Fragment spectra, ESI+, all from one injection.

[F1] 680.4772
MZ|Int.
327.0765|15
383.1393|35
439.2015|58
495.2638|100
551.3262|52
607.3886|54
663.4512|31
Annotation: Likely Tris(2,4-di-tert-butylphenyl)phosphate, CC(C)(C)c1ccc(OP(=O)(Oc2ccc(C(C)(C)C)cc2C(C)(C)C)Oc2ccc(C(C)(C)C)cc2C(C)(C)C)c(C(C)(C)C)c1 (C42H63O4P, [M+NH4]+). Class: Organic phosphoric acids and derivatives. Confidence 0.74. tR 654 s.
Ranked candidates for C42H63O4P [M+NH4]+: Tris(2,4-di-tert-butylphenyl)phosphate, CC(C)(C)c1ccc(OP(=O)(Oc2ccc(C(C)(C)C)cc2C(C)(C)C)Oc2ccc(C(C)(C)C)cc2C(C)(C)C)c(C(C)(C)C)c1, p=74% | other, p=26%
Fragment ions: m/z 663.4512 C42H64O4P+ (loss of NH3) | m/z 607.3886 C38H56O4P+ (loss of C4H11N) | m/z 551.3262 C34H48O4P+ | m/z 495.2638 C30H40O4P+ | m/z 439.2015 C26H32O4P+ | m/z 383.1393 C22H24O4P+ | m/z 327.0765 C18H16O4P+

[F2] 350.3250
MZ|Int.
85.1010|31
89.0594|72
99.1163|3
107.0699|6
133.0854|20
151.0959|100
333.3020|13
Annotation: Tentatively 2-[2-(2-tridecoxyethoxy)ethoxy]ethanol, CCCCCCCCCCCCCOCCOCCOCCO or a related isomer (C19H40O4, [M+NH4]+). Class: Organooxygen compounds. Confidence 0.57. tR 655 s.
Ranked candidates for C19H40O4 [M+NH4]+: 2-[2-(2-tridecoxyethoxy)ethoxy]ethanol, CCCCCCCCCCCCCOCCOCCOCCO, p=57% | other, p=43%
Fragment ions: m/z 151.0959 C6H15O4+ | m/z 107.0699 C4H11O3+ | m/z 85.1010 C6H13+

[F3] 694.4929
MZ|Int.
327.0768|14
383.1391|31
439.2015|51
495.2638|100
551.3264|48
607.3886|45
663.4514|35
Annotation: Precursor loses CH5N to 663.4514. Candidate ion formulas, none certain: C43H69NO4P+ (100% of fragment height). tR 657 s.

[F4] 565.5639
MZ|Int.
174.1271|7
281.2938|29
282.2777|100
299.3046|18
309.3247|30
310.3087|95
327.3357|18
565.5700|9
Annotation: [M+H]+ of C36H72N2O2; probably N-[2-(hexadecanoylamino)ethyl]octadecanamide, CCCCCCCCCCCCCCCCCC(=O)NCCNC(=O)CCCCCCCCCCCCCCC or a near isomer. Class: Fatty Acyls. Confidence 0.73. tR 660 s.
Ranked candidates for C36H72N2O2 [M+H]+: N-[2-(hexadecanoylamino)ethyl]octadecanamide, CCCCCCCCCCCCCCCCCC(=O)NCCNC(=O)CCCCCCCCCCCCCCC, p=73% | other, p=27%
Fragment ions: m/z 565.5700 C36H73N2O2+ precursor | m/z 327.3357 C20H43N2O+ | m/z 310.3087 C20H40NO+ | m/z 309.3247 C20H41N2+ | m/z 299.3046 C18H39N2O+ | m/z 282.2777 C18H36NO+ | m/z 281.2938 C18H37N2+ | m/z 174.1271 C12H16N+

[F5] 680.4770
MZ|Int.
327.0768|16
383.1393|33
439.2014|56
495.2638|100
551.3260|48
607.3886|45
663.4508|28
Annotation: Likely Tris(2,4-di-tert-butylphenyl)phosphate, CC(C)(C)c1ccc(OP(=O)(Oc2ccc(C(C)(C)C)cc2C(C)(C)C)Oc2ccc(C(C)(C)C)cc2C(C)(C)C)c(C(C)(C)C)c1 (C42H63O4P, [M+NH4]+). Class: Organic phosphoric acids and derivatives. Confidence 0.74. tR 660 s.
Ranked candidates for C42H63O4P [M+NH4]+: Tris(2,4-di-tert-butylphenyl)phosphate, CC(C)(C)c1ccc(OP(=O)(Oc2ccc(C(C)(C)C)cc2C(C)(C)C)Oc2ccc(C(C)(C)C)cc2C(C)(C)C)c(C(C)(C)C)c1, p=74% | other, p=26%
Fragment ions: m/z 663.4508 C42H64O4P+ (loss of NH3) | m/z 607.3886 C38H56O4P+ (loss of C4H11N) | m/z 551.3260 C34H48O4P+ | m/z 495.2638 C30H40O4P+ | m/z 439.2014 C26H32O4P+ | m/z 383.1393 C22H24O4P+ | m/z 327.0768 C18H16O4P+

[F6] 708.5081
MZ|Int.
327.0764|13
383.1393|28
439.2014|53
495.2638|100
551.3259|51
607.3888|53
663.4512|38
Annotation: Precursor loses C2H7N to 663.4512. Candidate ion formulas, none certain: C44H71NO4P+ (100% of fragment height). tR 660 s.

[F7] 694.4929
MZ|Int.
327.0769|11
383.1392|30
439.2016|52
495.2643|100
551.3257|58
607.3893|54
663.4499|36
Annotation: Precursor loses CH5N to 663.4499. Candidate ion formulas, none certain: C43H69NO4P+ (90% of fragment height). tR 663 s.

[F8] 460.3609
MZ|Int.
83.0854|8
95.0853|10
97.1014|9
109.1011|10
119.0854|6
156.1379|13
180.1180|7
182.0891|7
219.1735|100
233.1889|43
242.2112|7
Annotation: Ion formula probably C23H51NNaO6+. This ion alone may not settle the call. Confidence 0.60. tR 664 s.
Fragment ions: m/z 242.2112 C14H28NO2+ | m/z 233.1889 C16H25O+ | m/z 219.1735 C15H23O+ | m/z 156.1379 C9H18NO+ | m/z 119.0854 C9H11+ | m/z 109.1011 C8H13+ | m/z 97.1014 C7H13+ | m/z 95.0853 C7H11+ | m/z 83.0854 C6H11+

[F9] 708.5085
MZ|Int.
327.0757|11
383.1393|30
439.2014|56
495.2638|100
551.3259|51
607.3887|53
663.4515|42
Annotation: Precursor loses C2H7N to 663.4515. Candidate ion formulas, none certain: C44H71NO4P+ (98% of fragment height). tR 666 s.

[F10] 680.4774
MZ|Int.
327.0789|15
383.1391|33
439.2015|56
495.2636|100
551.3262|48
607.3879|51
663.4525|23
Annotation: Likely Tris(2,4-di-tert-butylphenyl)phosphate, CC(C)(C)c1ccc(OP(=O)(Oc2ccc(C(C)(C)C)cc2C(C)(C)C)Oc2ccc(C(C)(C)C)cc2C(C)(C)C)c(C(C)(C)C)c1 (C42H63O4P, [M+NH4]+). Class: Organic phosphoric acids and derivatives. Confidence 0.74. tR 667 s.
Ranked candidates for C42H63O4P [M+NH4]+: Tris(2,4-di-tert-butylphenyl)phosphate, CC(C)(C)c1ccc(OP(=O)(Oc2ccc(C(C)(C)C)cc2C(C)(C)C)Oc2ccc(C(C)(C)C)cc2C(C)(C)C)c(C(C)(C)C)c1, p=74% | other, p=26%
Fragment ions: m/z 663.4525 C42H64O4P+ (loss of NH3) | m/z 607.3879 C38H56O4P+ (loss of C4H11N) | m/z 551.3262 C34H48O4P+ | m/z 495.2636 C30H40O4P+ | m/z 439.2015 C26H32O4P+ | m/z 383.1391 C22H24O4P+

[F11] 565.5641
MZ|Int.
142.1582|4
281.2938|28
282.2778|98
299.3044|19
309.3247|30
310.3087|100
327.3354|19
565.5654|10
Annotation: [M+H]+ of C36H72N2O2; probably N-[2-(hexadecanoylamino)ethyl]octadecanamide, CCCCCCCCCCCCCCCCCC(=O)NCCNC(=O)CCCCCCCCCCCCCCC or a near isomer. Class: Fatty Acyls. Confidence 0.73. tR 667 s.
Ranked candidates for C36H72N2O2 [M+H]+: N-[2-(hexadecanoylamino)ethyl]octadecanamide, CCCCCCCCCCCCCCCCCC(=O)NCCNC(=O)CCCCCCCCCCCCCCC, p=73% | other, p=27%
Fragment ions: m/z 565.5654 C36H73N2O2+ precursor | m/z 327.3354 C20H43N2O+ | m/z 310.3087 C20H40NO+ | m/z 309.3247 C20H41N2+ | m/z 299.3044 C18H39N2O+ | m/z 282.2778 C18H36NO+ | m/z 281.2938 C18H37N2+

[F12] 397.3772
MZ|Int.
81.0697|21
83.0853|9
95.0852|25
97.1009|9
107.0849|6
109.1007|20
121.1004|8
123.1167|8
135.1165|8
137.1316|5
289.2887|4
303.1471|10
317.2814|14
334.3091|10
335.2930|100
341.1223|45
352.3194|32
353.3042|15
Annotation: Ion formula probably C24H49N2O2+. This ion alone may not settle the call. Much of the strong signal is not assigned to this ion. tR 668 s.

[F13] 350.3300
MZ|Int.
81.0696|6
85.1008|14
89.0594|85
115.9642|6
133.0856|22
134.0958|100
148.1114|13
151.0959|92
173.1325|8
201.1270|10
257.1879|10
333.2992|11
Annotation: By mass alone: 148.1114 C10H14N+, 134.0958 C9H12N+, 133.0856 C6H13O3+, 89.0594 C4H9O2+, 85.1008 C6H13+, 81.0696 C6H9+. Commonly read as 133.0856 (polyethylene glycol unit), 89.0594 (polyethylene glycol unit), though other structures fit. tR 668 s.

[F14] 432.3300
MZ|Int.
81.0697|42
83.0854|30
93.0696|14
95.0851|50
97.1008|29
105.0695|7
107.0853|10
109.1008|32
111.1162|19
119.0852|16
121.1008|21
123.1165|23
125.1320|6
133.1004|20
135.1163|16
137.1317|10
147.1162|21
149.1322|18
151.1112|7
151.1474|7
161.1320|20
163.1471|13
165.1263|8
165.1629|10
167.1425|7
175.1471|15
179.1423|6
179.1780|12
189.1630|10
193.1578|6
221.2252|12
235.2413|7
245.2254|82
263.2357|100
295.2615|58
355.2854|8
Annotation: The ion is C23H46NO6+. Class: Fatty Acyls. Confidence 1.00. tR 669 s.
Fragment ions: m/z 295.2615 C19H35O2+ | m/z 235.2413 C17H31+ | m/z 221.2252 C16H29+ | m/z 193.1578 C13H21O+ | m/z 189.1630 C14H21+ | m/z 179.1780 C13H23+ | m/z 179.1423 C12H19O+ | m/z 175.1471 C13H19+ | m/z 167.1425 C11H19O+ | m/z 165.1629 C12H21+ | m/z 165.1263 C11H17O+ | m/z 163.1471 C12H19+ | m/z 161.1320 C12H17+ | m/z 151.1474 C11H19+ | m/z 151.1112 C10H15O+ | m/z 149.1322 C11H17+ | m/z 147.1162 C11H15+ | m/z 137.1317 C10H17+ | m/z 135.1163 C10H15+ | m/z 133.1004 C10H13+ | m/z 125.1320 C9H17+ | m/z 123.1165 C9H15+ | m/z 121.1008 C9H13+ | m/z 119.0852 C9H11+ | m/z 111.1162 C8H15+ | m/z 109.1008 C8H13+ | m/z 107.0853 C8H11+ | m/z 105.0695 C8H9+ | m/z 97.1008 C7H13+ | m/z 95.0851 C7H11+ | m/z 93.0696 C7H9+ | m/z 83.0854 C6H11+ | m/z 81.0697 C6H9+

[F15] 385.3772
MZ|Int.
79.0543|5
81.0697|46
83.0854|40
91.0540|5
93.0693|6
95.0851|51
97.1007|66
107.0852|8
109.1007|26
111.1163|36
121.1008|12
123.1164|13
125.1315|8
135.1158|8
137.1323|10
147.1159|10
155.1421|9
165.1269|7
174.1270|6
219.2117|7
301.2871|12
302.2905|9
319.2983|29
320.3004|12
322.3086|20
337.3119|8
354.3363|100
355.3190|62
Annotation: Precursor loses CH5N to 354.3363. By mass alone: 174.1270 C12H16N+, 165.1269 C11H17O+, 155.1421 C10H19O+, 147.1159 C11H15+, 137.1323 C10H17+, 135.1158 C10H15+, 125.1315 C9H17+, 123.1164 C9H15+, 121.1008 C9H13+, 111.1163 C8H15+, 109.1007 C8H13+, 107.0852 C8H11+, 97.1007 C7H13+, 95.0851 C7H11+, 93.0693 C7H9+, 83.0854 C6H11+, 81.0697 C6H9+, 79.0543 C6H7+. tR 672 s.

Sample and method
Source given for the study: environmental samples
Instrument: Q Exactive
Sample: setting: Amazon rain-forest soil; method: C18 reverse phase, positive mode, Q Exactive; material: soil dissolved organic matter; extract: solid phase extraction (PPL), methanol
Data set: Soil DOM
